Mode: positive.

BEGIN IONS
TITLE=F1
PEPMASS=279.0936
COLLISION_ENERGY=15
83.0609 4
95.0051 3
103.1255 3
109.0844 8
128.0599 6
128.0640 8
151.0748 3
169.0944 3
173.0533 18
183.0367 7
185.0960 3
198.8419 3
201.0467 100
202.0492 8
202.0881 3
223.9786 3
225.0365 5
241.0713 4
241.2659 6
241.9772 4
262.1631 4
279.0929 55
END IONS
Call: [M+H]+ of C18H15OP; best candidate, uncertain: Triphenylphosphine oxide, O=P(c1ccccc1)(c1ccccc1)c1ccccc1. Likely class: Benzene and substituted derivatives. Estimated probability 0.62. It comes off at 12.6 min.
Peaks:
- m/z 201.0467 C12H10OP+ (C6H6 lost)
- m/z 279.0929 C18H16OP+ (precursor)
Chance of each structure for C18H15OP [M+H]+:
- Triphenylphosphine oxide, O=P(c1ccccc1)(c1ccccc1)c1ccccc1 0.62
- other 0.38

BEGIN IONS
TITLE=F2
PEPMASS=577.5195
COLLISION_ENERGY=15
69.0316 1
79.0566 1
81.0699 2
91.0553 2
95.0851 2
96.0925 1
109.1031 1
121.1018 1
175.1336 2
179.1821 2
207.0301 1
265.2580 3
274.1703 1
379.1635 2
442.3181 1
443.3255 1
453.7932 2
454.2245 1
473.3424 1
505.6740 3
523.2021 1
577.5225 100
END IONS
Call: Ion formula probably C37H69O4+. A better scan would help confirm this. It comes off at 12.6 min.

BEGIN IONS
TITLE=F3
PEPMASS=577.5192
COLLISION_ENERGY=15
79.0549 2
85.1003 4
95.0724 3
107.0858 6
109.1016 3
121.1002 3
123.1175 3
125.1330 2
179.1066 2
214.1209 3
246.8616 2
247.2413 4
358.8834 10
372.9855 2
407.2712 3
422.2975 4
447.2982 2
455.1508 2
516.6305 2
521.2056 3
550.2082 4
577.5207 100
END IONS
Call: Ion formula probably C37H69O4+. A better scan would help confirm this. It comes off at 12.6 min.

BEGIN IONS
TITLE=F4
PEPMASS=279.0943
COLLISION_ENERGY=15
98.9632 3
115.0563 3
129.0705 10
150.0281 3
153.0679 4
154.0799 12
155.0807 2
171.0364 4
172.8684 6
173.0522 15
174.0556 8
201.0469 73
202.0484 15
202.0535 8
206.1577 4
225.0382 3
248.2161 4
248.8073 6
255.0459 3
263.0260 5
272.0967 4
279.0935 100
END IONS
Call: [M+H]+ of C18H15OP; best candidate, uncertain: Triphenylphosphine oxide, O=P(c1ccccc1)(c1ccccc1)c1ccccc1. A better scan would help confirm this. Estimated probability 0.57. It comes off at 12.6 min.
Peaks:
- m/z 201.0469 C12H10OP+ (C6H6 lost)
- m/z 279.0935 C18H16OP+ (precursor)
Chance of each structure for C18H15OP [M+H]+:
- Triphenylphosphine oxide, O=P(c1ccccc1)(c1ccccc1)c1ccccc1 0.57
- other 0.43

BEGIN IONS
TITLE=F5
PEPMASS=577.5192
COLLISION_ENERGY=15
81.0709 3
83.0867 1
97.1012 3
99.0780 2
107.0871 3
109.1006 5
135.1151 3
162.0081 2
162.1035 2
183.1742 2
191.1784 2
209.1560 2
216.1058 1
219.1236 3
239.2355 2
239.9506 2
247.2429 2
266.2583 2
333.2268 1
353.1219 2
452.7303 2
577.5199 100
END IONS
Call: Ion formula probably C37H69O4+. A better scan would help confirm this. It comes off at 12.6 min.

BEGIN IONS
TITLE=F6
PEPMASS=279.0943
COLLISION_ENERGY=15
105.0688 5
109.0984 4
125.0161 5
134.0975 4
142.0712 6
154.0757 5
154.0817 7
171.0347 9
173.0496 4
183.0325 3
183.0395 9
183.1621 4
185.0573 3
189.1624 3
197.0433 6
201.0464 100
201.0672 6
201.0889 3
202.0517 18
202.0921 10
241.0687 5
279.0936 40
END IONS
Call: [M+H]+ of C18H15OP; best candidate, uncertain: Triphenylphosphine oxide, O=P(c1ccccc1)(c1ccccc1)c1ccccc1. Likely class: Benzene and substituted derivatives. Estimated probability 0.67. It comes off at 12.6 min.
Peaks:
- m/z 125.0161 C6H6OP+ (C12H10 lost)
- m/z 201.0464 C12H10OP+ (C6H6 lost)
- m/z 279.0936 C18H16OP+ (precursor)
Chance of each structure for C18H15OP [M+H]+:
- Triphenylphosphine oxide, O=P(c1ccccc1)(c1ccccc1)c1ccccc1 0.67
- other 0.33

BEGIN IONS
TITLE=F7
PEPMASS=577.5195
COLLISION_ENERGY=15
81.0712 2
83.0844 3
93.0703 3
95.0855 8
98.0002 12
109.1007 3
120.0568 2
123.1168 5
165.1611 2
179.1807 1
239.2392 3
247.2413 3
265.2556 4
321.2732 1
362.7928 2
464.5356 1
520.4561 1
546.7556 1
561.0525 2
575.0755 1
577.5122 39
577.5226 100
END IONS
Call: Ion formula probably C37H69O4+. A better scan would help confirm this. Estimated probability 0.80. It comes off at 12.6 min.
Peaks:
- m/z 81.0712 C6H9+
- m/z 83.0844 C6H11+
- m/z 93.0703 C7H9+
- m/z 95.0855 C7H11+
- m/z 109.1007 C8H13+
- m/z 123.1168 C9H15+
- m/z 179.1807 C13H23+
- m/z 247.2413 C18H31+
- m/z 577.5122 C37H69O4+ (precursor)
- m/z 577.5226 C37H69O4+ (precursor)

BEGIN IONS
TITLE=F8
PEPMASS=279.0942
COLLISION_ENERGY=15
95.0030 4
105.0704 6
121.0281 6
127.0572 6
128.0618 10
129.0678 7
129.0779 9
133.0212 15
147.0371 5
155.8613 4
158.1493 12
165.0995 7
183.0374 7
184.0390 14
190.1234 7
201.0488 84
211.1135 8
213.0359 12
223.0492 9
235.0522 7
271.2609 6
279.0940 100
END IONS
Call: Ion formula probably C18H16OP+. It comes off at 12.6 min.

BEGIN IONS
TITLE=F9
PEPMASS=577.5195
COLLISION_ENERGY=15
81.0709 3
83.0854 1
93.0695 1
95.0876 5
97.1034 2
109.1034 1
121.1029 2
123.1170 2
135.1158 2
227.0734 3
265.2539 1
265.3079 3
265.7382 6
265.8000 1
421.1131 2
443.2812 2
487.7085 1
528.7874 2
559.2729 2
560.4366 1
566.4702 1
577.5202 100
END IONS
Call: Ion formula probably C37H69O4+. It comes off at 12.6 min.

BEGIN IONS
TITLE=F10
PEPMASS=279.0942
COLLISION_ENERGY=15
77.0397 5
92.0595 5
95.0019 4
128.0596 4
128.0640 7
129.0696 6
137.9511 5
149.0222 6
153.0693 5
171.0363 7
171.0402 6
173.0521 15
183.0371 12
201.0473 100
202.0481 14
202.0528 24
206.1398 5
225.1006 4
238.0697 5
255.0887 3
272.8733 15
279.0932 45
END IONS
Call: [M+H]+ of C18H15OP; best candidate, uncertain: Triphenylphosphine oxide, O=P(c1ccccc1)(c1ccccc1)c1ccccc1. Likely class: Benzene and substituted derivatives. Estimated probability 0.62. It comes off at 12.6 min.
Peaks:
- m/z 201.0473 C12H10OP+ (C6H6 lost)
- m/z 279.0932 C18H16OP+ (precursor)
Chance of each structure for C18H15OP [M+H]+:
- Triphenylphosphine oxide, O=P(c1ccccc1)(c1ccccc1)c1ccccc1 0.62
- other 0.38

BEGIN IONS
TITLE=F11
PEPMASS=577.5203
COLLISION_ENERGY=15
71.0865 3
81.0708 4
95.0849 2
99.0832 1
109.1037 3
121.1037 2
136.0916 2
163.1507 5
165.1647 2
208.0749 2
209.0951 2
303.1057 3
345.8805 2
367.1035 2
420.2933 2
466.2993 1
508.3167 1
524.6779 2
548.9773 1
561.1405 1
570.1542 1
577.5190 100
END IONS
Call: Ion formula probably C37H69O4+. A better scan would help confirm this. It comes off at 12.6 min.

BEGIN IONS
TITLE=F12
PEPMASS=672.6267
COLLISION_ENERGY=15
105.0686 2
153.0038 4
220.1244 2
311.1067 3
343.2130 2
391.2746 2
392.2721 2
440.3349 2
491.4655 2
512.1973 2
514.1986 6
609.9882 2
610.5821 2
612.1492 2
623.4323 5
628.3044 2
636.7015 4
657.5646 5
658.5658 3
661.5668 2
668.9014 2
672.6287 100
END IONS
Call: Ion formula C42H83NNaO3+; adduct and structure open. Another ion of the same compound would help confirm this. It comes off at 12.6 min.

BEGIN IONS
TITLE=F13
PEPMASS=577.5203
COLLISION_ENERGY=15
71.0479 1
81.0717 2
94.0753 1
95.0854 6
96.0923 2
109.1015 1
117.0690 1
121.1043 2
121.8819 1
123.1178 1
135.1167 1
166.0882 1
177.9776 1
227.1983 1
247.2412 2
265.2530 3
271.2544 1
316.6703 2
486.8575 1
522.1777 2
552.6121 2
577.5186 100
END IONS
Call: Ion formula probably C37H69O4+. A better scan would help confirm this. It comes off at 12.7 min.

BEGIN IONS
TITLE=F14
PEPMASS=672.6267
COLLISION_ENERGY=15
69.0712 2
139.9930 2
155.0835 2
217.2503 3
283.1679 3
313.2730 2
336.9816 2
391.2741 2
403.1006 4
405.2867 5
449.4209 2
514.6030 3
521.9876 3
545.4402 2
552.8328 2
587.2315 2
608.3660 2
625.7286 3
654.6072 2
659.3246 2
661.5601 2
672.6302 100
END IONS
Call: Ion formula C42H83NNaO3+; adduct and structure open. Another ion of the same compound would help confirm this. It comes off at 12.7 min.

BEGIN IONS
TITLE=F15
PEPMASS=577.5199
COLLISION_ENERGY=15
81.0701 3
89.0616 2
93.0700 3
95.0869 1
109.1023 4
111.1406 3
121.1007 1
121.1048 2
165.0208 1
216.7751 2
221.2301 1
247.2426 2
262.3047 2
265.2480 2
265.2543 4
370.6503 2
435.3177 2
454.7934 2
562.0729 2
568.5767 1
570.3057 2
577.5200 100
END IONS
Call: Ion formula probably C37H69O4+. A better scan would help confirm this. It comes off at 12.7 min.

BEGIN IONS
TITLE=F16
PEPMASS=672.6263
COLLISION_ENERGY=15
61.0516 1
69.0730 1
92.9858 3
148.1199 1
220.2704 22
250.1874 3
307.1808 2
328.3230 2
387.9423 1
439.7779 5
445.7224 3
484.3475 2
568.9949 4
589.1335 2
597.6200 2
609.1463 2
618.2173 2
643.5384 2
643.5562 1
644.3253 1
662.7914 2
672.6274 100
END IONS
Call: Ion formula C42H83NNaO3+; adduct and structure open. Another ion of the same compound would help confirm this. It comes off at 12.7 min.

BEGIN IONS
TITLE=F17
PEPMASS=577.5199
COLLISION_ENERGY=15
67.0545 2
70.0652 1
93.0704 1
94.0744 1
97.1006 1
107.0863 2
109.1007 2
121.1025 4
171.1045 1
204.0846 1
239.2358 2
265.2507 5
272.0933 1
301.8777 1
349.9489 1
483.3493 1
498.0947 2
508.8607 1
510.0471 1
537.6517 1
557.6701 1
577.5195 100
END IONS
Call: No formula scored well. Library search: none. It comes off at 12.7 min.

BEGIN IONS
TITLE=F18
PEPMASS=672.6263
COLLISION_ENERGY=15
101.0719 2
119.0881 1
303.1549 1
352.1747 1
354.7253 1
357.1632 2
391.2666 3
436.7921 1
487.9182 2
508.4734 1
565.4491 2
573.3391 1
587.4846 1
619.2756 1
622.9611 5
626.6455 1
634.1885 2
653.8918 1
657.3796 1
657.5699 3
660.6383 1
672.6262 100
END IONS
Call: Ion formula C42H83NNaO3+; adduct and structure open. Another ion of the same compound would help confirm this. It comes off at 12.7 min.

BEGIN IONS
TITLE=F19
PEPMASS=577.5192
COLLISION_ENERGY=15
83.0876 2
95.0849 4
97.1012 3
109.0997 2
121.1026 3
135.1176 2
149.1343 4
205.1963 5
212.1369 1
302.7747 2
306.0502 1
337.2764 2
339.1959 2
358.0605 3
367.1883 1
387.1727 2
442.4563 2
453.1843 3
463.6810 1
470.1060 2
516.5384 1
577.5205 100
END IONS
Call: Ion formula probably C37H69O4+. It comes off at 12.7 min.

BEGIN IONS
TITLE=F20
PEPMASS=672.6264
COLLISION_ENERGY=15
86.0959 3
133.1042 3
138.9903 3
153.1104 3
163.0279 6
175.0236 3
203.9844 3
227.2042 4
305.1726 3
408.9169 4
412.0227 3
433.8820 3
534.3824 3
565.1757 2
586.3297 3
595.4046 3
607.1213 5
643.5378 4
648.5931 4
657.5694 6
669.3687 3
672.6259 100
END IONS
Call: Ion formula C42H83NNaO3+; adduct and structure open. Another ion of the same compound would help confirm this. It comes off at 12.7 min.

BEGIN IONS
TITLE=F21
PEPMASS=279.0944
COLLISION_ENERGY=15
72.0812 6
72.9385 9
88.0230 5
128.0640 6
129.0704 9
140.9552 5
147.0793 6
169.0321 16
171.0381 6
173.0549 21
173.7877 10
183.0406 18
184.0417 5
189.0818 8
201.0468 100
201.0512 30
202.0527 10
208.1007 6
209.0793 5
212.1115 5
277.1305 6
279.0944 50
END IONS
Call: [M+H]+ of C18H15OP; best candidate, uncertain: Triphenylphosphine oxide, O=P(c1ccccc1)(c1ccccc1)c1ccccc1. Likely class: Benzene and substituted derivatives. Estimated probability 0.62. It comes off at 12.7 min.
Peaks:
- m/z 201.0468 C12H10OP+ (C6H6 lost)
- m/z 279.0944 C18H16OP+ (precursor)
Chance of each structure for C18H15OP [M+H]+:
- Triphenylphosphine oxide, O=P(c1ccccc1)(c1ccccc1)c1ccccc1 0.62
- other 0.38

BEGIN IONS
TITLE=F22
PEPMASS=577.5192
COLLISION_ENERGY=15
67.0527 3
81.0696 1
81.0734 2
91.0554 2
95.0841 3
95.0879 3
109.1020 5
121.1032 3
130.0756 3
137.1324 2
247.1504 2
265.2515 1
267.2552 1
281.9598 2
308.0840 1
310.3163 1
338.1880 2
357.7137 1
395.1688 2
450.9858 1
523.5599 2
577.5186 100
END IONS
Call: Ion formula probably C37H69O4+. A better scan would help confirm this. It comes off at 12.8 min.

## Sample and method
Mass spectrometer: Waters SYNAPT G2-S
